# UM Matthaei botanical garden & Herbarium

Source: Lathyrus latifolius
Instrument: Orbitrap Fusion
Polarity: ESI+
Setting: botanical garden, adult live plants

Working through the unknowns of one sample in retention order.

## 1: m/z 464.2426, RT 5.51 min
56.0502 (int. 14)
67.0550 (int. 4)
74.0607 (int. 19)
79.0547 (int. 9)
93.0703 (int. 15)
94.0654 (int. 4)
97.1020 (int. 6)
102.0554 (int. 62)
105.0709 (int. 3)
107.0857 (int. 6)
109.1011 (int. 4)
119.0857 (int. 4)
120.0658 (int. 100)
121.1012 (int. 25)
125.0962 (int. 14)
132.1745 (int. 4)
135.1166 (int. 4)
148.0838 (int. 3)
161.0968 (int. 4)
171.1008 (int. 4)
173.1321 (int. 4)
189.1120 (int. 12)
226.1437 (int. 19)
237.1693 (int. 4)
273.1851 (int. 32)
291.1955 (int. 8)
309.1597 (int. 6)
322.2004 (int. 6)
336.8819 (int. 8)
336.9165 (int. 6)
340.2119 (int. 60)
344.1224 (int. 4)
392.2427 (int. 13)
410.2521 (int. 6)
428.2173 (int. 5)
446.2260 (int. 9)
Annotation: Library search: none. Candidate ion formulas, none certain: C28H34NO5+ 0.73. Assuming C28H34NO5+: main product ions: 322.2004 C18H28NO4+, 291.1955 C18H27O3+, 273.1851 C18H25O2+, 237.1693 C11H25O5+, 226.1437 C12H20NO3+, 189.1120 C9H17O4+, 173.1321 C13H17+, 161.0968 C11H13O+, 135.1166 C10H15+, 125.0962 C8H13O+, 121.1012 C9H13+, 120.0658 C4H10NO3+, 119.0857 C9H11+, 107.0857 C8H11+, 102.0554 C4H8NO2+, 97.1020 C7H13+, 93.0703 C7H9+, 79.0547 C6H7+, 74.0607 C3H8NO+, 56.0502 C3H6N+.

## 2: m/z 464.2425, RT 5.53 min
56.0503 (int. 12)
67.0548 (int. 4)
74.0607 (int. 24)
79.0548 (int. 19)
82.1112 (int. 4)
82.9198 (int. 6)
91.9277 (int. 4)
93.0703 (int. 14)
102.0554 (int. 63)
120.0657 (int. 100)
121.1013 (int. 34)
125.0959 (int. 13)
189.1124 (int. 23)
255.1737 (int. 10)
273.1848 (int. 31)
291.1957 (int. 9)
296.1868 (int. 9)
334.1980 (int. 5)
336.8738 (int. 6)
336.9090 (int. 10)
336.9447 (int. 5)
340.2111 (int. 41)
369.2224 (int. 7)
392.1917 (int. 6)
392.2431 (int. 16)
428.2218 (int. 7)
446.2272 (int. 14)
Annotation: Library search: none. Candidate ion formulas, none certain: C28H34NO5+ 0.71; C21H39NO8P+ 0.08. Assuming C28H34NO5+: assigned ions: 428.2218 C28H30NO3+, 369.2224 C27H29O+, 296.1868 C16H26NO4+, 291.1957 C18H27O3+, 273.1848 C18H25O2+, 255.1737 C18H23O+, 189.1124 C9H17O4+, 125.0959 C8H13O+, 121.1013 C9H13+, 120.0657 C4H10NO3+, 102.0554 C4H8NO2+, 93.0703 C7H9+, 79.0548 C6H7+, 74.0607 C3H8NO+, 67.0548 C5H7+, 56.0503 C3H6N+.

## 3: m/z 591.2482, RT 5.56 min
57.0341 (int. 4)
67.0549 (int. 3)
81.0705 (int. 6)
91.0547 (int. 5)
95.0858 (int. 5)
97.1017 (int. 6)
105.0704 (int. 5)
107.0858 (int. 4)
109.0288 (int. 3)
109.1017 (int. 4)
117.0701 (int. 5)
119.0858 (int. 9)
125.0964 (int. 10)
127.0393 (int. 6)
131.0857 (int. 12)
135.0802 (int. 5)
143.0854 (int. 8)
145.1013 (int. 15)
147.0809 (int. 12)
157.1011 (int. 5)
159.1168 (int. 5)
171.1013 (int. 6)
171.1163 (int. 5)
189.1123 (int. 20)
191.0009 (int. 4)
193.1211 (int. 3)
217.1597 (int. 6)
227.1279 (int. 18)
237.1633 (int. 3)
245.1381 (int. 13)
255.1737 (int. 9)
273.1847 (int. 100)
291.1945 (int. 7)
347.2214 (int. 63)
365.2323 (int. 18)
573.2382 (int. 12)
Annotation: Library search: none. Candidate ion formulas, none certain: C23H43O17+ 0.87. Top candidate: [M+H]+ of C23H42O17. Assuming C23H43O17+: peaks explained: 573.2382 C23H41O16+, 365.2323 C21H33O5+, 347.2214 C21H31O4+, 273.1847 C18H25O2+, 255.1737 C18H23O+, 245.1381 C12H21O5+, 227.1279 C12H19O4+, 217.1597 C15H21O+, 189.1123 C9H17O4+, 171.1163 C13H15+, 171.1013 C9H15O3+, 159.1168 C12H15+, 157.1011 C12H13+, 147.0809 C10H11O+, 145.1013 C11H13+, 143.0854 C11H11+, 135.0802 C9H11O+, 131.0857 C10H11+, 127.0393 C6H7O3+, 125.0964 C8H13O+, 119.0858 C9H11+, 117.0701 C9H9+, 105.0704 C8H9+, 97.1017 C7H13+, 95.0858 C7H11+, 91.0547 C7H7+, 81.0705 C6H9+. Mass differences fit H2O to 573.2382.

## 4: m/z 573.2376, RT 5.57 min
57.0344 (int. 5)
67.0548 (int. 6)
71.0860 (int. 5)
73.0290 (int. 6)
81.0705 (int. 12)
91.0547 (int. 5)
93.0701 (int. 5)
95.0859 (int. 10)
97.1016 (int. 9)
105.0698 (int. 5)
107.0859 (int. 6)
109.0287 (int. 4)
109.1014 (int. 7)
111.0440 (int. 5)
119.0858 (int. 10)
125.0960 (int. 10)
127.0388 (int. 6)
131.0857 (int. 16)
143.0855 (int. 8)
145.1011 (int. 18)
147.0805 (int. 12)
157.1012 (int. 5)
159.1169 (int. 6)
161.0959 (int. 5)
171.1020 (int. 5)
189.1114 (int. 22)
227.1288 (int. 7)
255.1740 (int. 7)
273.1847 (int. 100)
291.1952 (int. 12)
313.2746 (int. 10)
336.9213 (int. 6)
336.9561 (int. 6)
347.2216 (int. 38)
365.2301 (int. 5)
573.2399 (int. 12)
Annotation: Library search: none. Candidate ion formulas, none certain: C23H41O16+ 0.74. Top candidate: [M+H]+ of C23H40O16. Assuming C23H41O16+: fragments: 347.2216 C21H31O4+, 291.1952 C18H27O3+, 273.1847 C18H25O2+, 255.1740 C18H23O+, 227.1288 C12H19O4+, 171.1020 C9H15O3+, 161.0959 C11H13O+, 159.1169 C12H15+, 157.1012 C12H13+, 147.0805 C10H11O+, 145.1011 C11H13+, 143.0855 C11H11+, 131.0857 C10H11+, 127.0388 C6H7O3+, 125.0960 C8H13O+, 119.0858 C9H11+, 111.0440 C6H7O2+, 109.1014 C8H13+, 109.0287 C6H5O2+, 107.0859 C8H11+, 105.0698 C8H9+, 97.1016 C7H13+, 95.0859 C7H11+, 93.0701 C7H9+, 91.0547 C7H7+, 81.0705 C6H9+, 73.0290 C3H5O2+, 71.0860 C5H11+, 67.0548 C5H7+, 57.0344 C3H5O+.

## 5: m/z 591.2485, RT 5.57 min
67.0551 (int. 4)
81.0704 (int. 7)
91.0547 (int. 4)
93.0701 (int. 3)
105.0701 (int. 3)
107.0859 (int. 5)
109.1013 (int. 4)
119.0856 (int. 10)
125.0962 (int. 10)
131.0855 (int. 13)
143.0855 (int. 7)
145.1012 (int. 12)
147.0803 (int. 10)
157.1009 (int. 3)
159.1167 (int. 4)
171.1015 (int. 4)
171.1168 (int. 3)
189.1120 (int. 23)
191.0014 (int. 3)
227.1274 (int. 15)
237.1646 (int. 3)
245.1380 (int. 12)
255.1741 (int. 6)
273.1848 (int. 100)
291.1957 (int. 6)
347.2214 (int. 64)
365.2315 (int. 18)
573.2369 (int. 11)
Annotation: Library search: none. Candidate ion formulas, none certain: C36H35N2O6+ 0.29. Small ions: 145.1012 C11H13+, 143.0855 C11H11+, 131.0855 C10H11+, 119.0856 C9H11+, 81.0704 C6H9+.

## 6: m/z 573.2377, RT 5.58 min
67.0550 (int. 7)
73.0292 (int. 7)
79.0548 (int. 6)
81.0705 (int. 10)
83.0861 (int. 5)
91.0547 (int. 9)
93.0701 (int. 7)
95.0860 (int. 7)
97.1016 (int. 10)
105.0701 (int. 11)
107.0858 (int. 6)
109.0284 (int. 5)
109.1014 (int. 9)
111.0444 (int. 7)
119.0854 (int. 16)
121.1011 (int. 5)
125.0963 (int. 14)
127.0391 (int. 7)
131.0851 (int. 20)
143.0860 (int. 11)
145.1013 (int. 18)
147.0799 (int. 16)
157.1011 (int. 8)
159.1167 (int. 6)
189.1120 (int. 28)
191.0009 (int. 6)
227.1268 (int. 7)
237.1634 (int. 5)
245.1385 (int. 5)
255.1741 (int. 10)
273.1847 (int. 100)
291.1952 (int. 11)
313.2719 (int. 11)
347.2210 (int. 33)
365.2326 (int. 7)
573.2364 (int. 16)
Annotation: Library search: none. Formula: undetermined. Small ions: 159.1167 C12H15+, 157.1011 C12H13+, 145.1013 C11H13+, 143.0860 C11H11+, 131.0851 C10H11+, 119.0854 C9H11+, 111.0444 C6H7O2+, 109.1014 C8H13+, 107.0858 C8H11+, 105.0701 C8H9+, 97.1016 C7H13+, 95.0860 C7H11+, 93.0701 C7H9+, 91.0547 C7H7+, 81.0705 C6H9+, 79.0548 C6H7+, 73.0292 C3H5O2+, 67.0550 C5H7+.

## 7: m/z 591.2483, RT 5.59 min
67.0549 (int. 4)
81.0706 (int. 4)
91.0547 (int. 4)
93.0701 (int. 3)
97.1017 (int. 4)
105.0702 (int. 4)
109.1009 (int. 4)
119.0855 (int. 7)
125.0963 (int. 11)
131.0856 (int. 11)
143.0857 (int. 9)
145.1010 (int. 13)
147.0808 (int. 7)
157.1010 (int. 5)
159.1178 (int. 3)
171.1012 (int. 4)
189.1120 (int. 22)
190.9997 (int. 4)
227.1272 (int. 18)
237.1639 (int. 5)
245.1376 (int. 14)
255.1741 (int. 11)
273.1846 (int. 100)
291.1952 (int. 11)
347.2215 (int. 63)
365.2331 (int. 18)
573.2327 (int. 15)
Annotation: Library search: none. Candidate ion formulas, none certain: C23H43O17+ 0.57. Top candidate: [M+H]+ of C23H42O17. Assuming C23H43O17+: main product ions: 365.2331 C21H33O5+, 347.2215 C21H31O4+, 291.1952 C18H27O3+, 273.1846 C18H25O2+, 255.1741 C18H23O+, 245.1376 C12H21O5+, 237.1639 C18H21+, 227.1272 C12H19O4+, 189.1120 C9H17O4+, 171.1012 C9H15O3+, 157.1010 C12H13+, 147.0808 C10H11O+, 145.1010 C11H13+, 143.0857 C11H11+, 131.0856 C10H11+, 125.0963 C8H13O+, 119.0855 C9H11+, 109.1009 C8H13+, 105.0702 C8H9+, 97.1017 C7H13+, 91.0547 C7H7+, 81.0706 C6H9+, 67.0549 C5H7+.

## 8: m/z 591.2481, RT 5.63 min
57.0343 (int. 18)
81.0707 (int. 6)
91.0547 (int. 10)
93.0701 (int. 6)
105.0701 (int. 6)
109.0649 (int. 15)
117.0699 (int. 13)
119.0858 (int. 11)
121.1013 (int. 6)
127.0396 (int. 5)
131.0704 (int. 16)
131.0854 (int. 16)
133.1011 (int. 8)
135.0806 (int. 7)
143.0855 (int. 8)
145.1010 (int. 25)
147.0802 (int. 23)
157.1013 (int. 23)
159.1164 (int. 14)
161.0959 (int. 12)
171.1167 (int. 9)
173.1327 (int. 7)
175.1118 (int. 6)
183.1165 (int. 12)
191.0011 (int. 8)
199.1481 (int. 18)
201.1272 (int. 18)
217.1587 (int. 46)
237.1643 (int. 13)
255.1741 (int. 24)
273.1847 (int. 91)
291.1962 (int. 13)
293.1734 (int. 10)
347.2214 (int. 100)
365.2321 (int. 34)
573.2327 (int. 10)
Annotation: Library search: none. Candidate ion formulas, none certain: C23H43O17+ 0.60. Top candidate: [M+H]+ of C23H42O17. Assuming C23H43O17+: peaks explained: 365.2321 C21H33O5+, 347.2214 C21H31O4+, 291.1962 C18H27O3+, 273.1847 C18H25O2+, 255.1741 C18H23O+, 237.1643 C18H21+, 217.1587 C15H21O+, 201.1272 C14H17O+, 199.1481 C15H19+, 183.1165 C14H15+, 175.1118 C12H15O+, 173.1327 C13H17+, 171.1167 C13H15+, 161.0959 C11H13O+, 159.1164 C12H15+, 157.1013 C12H13+, 147.0802 C10H11O+, 145.1010 C11H13+, 143.0855 C11H11+, 135.0806 C9H11O+, 133.1011 C10H13+, 131.0854 C10H11+, 131.0704 C6H11O3+, 127.0396 C6H7O3+, 121.1013 C9H13+, 119.0858 C9H11+, 117.0699 C9H9+, 109.0649 C7H9O+, 105.0701 C8H9+, 93.0701 C7H9+, 91.0547 C7H7+, 81.0707 C6H9+, 57.0343 C3H5O+.

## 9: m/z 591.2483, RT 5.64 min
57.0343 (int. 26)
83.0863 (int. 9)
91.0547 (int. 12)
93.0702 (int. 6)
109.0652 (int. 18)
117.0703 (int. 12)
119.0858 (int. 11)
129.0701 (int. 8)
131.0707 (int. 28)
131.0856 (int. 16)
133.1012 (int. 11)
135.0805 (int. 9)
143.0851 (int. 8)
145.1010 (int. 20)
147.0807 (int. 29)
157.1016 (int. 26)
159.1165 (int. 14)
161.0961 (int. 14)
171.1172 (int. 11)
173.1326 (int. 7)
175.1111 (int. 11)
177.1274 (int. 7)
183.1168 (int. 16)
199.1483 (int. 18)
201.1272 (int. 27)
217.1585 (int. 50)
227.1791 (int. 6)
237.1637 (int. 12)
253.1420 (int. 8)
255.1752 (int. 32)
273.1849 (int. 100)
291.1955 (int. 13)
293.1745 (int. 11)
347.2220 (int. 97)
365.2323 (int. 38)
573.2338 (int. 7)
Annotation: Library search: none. Candidate ion formulas, none certain: C23H43O17+ 0.78; C36H35N2O6+ 0.15. Top candidate: [M+H]+ of C23H42O17. Assuming C23H43O17+: fragments: 365.2323 C21H33O5+, 347.2220 C21H31O4+, 293.1745 C17H25O4+, 291.1955 C18H27O3+, 273.1849 C18H25O2+, 255.1752 C18H23O+, 237.1637 C18H21+, 227.1791 C17H23+, 217.1585 C15H21O+, 201.1272 C14H17O+, 199.1483 C15H19+, 183.1168 C14H15+, 177.1274 C12H17O+, 173.1326 C13H17+, 171.1172 C13H15+, 161.0961 C11H13O+, 159.1165 C12H15+, 157.1016 C12H13+, 147.0807 C10H11O+, 145.1010 C11H13+, 143.0851 C11H11+, 135.0805 C9H11O+, 133.1012 C10H13+, 131.0856 C10H11+, 131.0707 C6H11O3+, 129.0701 C10H9+, 119.0858 C9H11+, 117.0703 C9H9+, 109.0652 C7H9O+, 93.0702 C7H9+, 91.0547 C7H7+, 83.0863 C6H11+, 57.0343 C3H5O+.

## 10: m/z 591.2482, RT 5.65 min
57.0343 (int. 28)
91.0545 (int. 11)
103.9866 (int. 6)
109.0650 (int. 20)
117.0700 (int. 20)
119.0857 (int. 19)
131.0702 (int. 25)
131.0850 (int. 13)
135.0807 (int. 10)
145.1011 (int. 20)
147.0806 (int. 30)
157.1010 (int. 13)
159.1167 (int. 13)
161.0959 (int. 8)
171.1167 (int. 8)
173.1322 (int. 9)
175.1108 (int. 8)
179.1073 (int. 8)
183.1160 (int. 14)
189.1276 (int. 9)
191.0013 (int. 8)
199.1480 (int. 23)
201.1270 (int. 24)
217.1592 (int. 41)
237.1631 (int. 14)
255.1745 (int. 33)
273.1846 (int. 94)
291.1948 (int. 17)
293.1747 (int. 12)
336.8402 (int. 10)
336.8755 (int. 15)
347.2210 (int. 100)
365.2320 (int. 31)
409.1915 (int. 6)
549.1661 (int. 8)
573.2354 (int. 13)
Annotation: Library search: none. Candidate ion formulas, none certain: C23H43O17+ 0.86. Top candidate: [M+H]+ of C23H42O17. Assuming C23H43O17+: main product ions: 365.2320 C21H33O5+, 347.2210 C21H31O4+, 293.1747 C17H25O4+, 291.1948 C18H27O3+, 273.1846 C18H25O2+, 255.1745 C18H23O+, 237.1631 C18H21+, 217.1592 C15H21O+, 201.1270 C14H17O+, 199.1480 C15H19+, 189.1276 C13H17O+, 179.1073 C11H15O2+, 173.1322 C13H17+, 171.1167 C13H15+, 161.0959 C11H13O+, 159.1167 C12H15+, 157.1010 C12H13+, 147.0806 C10H11O+, 145.1011 C11H13+, 135.0807 C9H11O+, 131.0850 C10H11+, 131.0702 C6H11O3+, 119.0857 C9H11+, 117.0700 C9H9+, 109.0650 C7H9O+, 91.0545 C7H7+, 57.0343 C3H5O+.

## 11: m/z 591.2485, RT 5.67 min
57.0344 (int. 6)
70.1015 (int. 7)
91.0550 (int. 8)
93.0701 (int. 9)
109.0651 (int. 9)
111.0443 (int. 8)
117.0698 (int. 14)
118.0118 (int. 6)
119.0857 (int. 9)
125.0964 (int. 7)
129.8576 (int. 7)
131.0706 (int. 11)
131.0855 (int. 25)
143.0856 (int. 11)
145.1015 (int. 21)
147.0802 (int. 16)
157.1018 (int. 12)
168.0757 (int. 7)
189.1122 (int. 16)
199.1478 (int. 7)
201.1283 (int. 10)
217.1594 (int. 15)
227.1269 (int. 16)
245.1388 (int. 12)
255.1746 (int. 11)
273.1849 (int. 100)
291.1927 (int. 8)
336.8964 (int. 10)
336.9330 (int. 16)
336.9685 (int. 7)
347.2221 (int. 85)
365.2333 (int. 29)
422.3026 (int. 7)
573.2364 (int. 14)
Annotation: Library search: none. Candidate ion formulas, none certain: C28H39N4O8S+ 0.10. Small ions: 157.1018 C12H13+, 145.1015 C11H13+, 143.0856 C11H11+, 131.0855 C10H11+, 131.0706 C6H11O3+, 125.0964 C8H13O+, 119.0857 C9H11+, 117.0698 C9H9+, 111.0443 C6H7O2+, 109.0651 C7H9O+, 93.0701 C7H9+, 91.0550 C7H7+, 57.0344 C3H5O+.

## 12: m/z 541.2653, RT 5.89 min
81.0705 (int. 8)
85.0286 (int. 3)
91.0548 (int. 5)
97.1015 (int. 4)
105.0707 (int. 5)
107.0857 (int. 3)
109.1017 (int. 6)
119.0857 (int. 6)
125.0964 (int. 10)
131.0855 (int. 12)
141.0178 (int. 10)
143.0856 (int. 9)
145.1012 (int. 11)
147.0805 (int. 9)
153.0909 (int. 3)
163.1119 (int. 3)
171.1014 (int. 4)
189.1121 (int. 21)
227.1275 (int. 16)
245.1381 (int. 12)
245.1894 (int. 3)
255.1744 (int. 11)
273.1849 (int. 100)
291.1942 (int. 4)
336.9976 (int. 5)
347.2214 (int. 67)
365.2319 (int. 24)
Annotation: Tentative composition C27H41O11+.
Annotated peaks: 365.2319 C21H33O5+ | 347.2214 C21H31O4+ | 273.1849 C18H25O2+ | 255.1744 C18H23O+ | 245.1381 C12H21O5+ | 227.1275 C12H19O4+ | 189.1121 C9H17O4+ | 147.0805 C10H11O+ | 145.1012 C11H13+ | 143.0856 C11H11+ | 141.0178 C6H5O4+ | 131.0855 C10H11+ | 125.0964 C8H13O+ | 119.0857 C9H11+ | 109.1017 C8H13+ | 105.0707 C8H9+ | 97.1015 C7H13+ | 91.0548 C7H7+ | 81.0705 C6H9+

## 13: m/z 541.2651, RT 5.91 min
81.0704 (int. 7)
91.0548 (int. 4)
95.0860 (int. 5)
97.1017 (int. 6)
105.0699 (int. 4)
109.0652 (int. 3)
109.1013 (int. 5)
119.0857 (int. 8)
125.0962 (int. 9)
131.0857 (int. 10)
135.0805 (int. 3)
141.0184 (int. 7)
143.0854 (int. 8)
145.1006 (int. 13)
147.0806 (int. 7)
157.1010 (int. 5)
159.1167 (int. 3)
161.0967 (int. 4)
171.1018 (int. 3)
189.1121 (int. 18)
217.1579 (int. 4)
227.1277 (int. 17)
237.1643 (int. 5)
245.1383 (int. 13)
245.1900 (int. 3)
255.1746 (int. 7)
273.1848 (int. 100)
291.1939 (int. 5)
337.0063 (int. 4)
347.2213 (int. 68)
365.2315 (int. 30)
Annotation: Tentative composition C27H41O11+.
Annotated peaks: 365.2315 C21H33O5+ | 347.2213 C21H31O4+ | 273.1848 C18H25O2+ | 255.1746 C18H23O+ | 245.1383 C12H21O5+ | 237.1643 C18H21+ | 227.1277 C12H19O4+ | 189.1121 C9H17O4+ | 157.1010 C12H13+ | 147.0806 C10H11O+ | 145.1006 C11H13+ | 143.0854 C11H11+ | 141.0184 C6H5O4+ | 131.0857 C10H11+ | 125.0962 C8H13O+ | 119.0857 C9H11+ | 109.1013 C8H13+ | 97.1017 C7H13+ | 95.0860 C7H11+ | 91.0548 C7H7+ | 81.0704 C6H9+

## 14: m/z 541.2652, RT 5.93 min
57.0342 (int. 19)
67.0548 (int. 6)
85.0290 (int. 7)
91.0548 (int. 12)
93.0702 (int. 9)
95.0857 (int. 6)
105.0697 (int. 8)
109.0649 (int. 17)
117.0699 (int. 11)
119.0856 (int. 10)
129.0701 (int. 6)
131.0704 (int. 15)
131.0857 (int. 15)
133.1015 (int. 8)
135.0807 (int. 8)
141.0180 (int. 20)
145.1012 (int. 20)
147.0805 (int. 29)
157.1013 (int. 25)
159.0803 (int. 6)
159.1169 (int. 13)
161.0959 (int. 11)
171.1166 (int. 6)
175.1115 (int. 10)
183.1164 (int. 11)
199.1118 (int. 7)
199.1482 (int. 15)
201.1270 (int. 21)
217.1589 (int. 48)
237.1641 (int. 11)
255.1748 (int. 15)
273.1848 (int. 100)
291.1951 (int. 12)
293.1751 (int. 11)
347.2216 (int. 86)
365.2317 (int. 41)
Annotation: Tentative composition C27H41O11+.
Annotated peaks: 365.2317 C21H33O5+ | 347.2216 C21H31O4+ | 293.1751 C17H25O4+ | 291.1951 C18H27O3+ | 273.1848 C18H25O2+ | 255.1748 C18H23O+ | 237.1641 C18H21+ | 217.1589 C15H21O+ | 201.1270 C14H17O+ | 199.1482 C15H19+ | 199.1118 C14H15O+ | 183.1164 C14H15+ | 175.1115 C12H15O+ | 171.1166 C13H15+ | 161.0959 C11H13O+ | 159.1169 C12H15+ | 159.0803 C11H11O+ | 157.1013 C12H13+ | 147.0805 C10H11O+ | 145.1012 C11H13+ | 141.0180 C6H5O4+ | 135.0807 C9H11O+ | 133.1015 C10H13+ | 131.0857 C10H11+ | 131.0704 C6H11O3+ | 129.0701 C10H9+ | 119.0856 C9H11+ | 117.0699 C9H9+ | 109.0649 C7H9O+ | 105.0697 C8H9+ | 95.0857 C7H11+ | 93.0702 C7H9+ | 91.0548 C7H7+ | 85.0290 C4H5O2+ | 67.0548 C5H7+ | 57.0342 C3H5O+

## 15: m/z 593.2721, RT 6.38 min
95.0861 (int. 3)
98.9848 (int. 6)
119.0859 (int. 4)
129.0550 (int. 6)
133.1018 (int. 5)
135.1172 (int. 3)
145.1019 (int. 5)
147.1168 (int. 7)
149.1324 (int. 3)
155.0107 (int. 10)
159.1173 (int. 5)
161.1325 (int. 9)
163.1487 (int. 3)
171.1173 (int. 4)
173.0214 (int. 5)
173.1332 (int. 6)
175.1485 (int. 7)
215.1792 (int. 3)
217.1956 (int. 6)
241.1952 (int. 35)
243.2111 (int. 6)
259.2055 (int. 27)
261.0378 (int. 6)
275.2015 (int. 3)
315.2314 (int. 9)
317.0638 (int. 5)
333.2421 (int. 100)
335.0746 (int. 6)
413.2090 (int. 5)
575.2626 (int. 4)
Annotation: Probably LPI 18:4, C27H45O12P, as [M+H]+.
Annotated peaks: 413.2090 C21H34O6P+ | 335.0746 C9H20O11P+ | 333.2421 C21H33O3+ | 317.0638 C9H18O10P+ | 315.2314 C21H31O2+ | 261.0378 C6H14O9P+ | 259.2055 C18H27O+ | 243.2111 C18H27+ | 241.1952 C18H25+ | 217.1956 C16H25+ | 175.1485 C13H19+ | 173.1332 C13H17+ | 173.0214 C3H10O6P+ | 171.1173 C13H15+ | 161.1325 C12H17+ | 159.1173 C12H15+ | 155.0107 C3H8O5P+ | 147.1168 C11H15+ | 145.1019 C11H13+ | 133.1018 C10H13+ | 129.0550 C6H9O3+ | 98.9848 H4O4P+

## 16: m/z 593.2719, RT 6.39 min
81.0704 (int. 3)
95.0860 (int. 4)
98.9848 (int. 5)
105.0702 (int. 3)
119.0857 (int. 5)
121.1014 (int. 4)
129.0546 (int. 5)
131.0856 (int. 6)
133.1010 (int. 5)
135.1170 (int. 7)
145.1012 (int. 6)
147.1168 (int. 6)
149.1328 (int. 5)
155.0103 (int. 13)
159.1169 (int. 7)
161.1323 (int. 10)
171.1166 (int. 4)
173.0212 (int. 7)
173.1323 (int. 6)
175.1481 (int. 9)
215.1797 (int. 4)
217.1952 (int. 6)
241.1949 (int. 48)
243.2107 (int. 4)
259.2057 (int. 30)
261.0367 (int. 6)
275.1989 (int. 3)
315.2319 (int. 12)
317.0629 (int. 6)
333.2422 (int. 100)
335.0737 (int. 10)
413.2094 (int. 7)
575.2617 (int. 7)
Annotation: Probably LPI 18:4, C27H45O12P, as [M+H]+.
Annotated peaks: 575.2617 C27H44O11P+ (H2O lost) | 413.2094 C21H34O6P+ | 335.0737 C9H20O11P+ | 333.2422 C21H33O3+ | 317.0629 C9H18O10P+ | 315.2319 C21H31O2+ | 261.0367 C6H14O9P+ | 259.2057 C18H27O+ | 243.2107 C18H27+ | 241.1949 C18H25+ | 217.1952 C16H25+ | 175.1481 C13H19+ | 173.1323 C13H17+ | 173.0212 C3H10O6P+ | 171.1166 C13H15+ | 161.1323 C12H17+ | 159.1169 C12H15+ | 155.0103 C3H8O5P+ | 149.1328 C11H17+ | 147.1168 C11H15+ | 145.1012 C11H13+ | 135.1170 C10H15+ | 133.1010 C10H13+ | 131.0856 C10H11+ | 129.0546 C6H9O3+ | 119.0857 C9H11+ | 98.9848 H4O4P+ | 95.0860 C7H11+
